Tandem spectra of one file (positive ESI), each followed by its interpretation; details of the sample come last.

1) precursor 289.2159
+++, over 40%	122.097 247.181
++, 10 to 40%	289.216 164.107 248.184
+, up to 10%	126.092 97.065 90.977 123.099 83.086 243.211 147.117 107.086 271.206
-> The ion is C19H29O2+. This scan alone may not settle the call. Much of the strong signal is not assigned to this ion. Eluted at 4.1 min.

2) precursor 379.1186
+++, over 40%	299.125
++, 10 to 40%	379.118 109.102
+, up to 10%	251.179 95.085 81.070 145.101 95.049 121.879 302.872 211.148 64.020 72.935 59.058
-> By mass alone: 145.101 C11H13+, 109.102 C8H13+, 95.085 C7H11+, 95.049 C6H7O+, 81.070 C6H9+. Tentative formulas, best first: C17H24NaO6S+, score 0.18. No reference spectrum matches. Eluted at 4.0 min.

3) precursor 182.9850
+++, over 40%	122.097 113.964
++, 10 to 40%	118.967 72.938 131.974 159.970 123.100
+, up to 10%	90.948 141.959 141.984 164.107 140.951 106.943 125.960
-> Likely inorganic or metal-containing ion. This scan alone may not settle the call. Eluted at 4.1 min.

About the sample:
Sample origin: Rattus norvegicus
Mass spectrometer: Q Exactive
Preparation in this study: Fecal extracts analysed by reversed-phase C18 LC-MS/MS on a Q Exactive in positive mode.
Sample metadata: material: feces; treatment: prebiotic diet; setting: normal light-dark cycle
Title: ONR Primary - Rat - fecal
MassIVE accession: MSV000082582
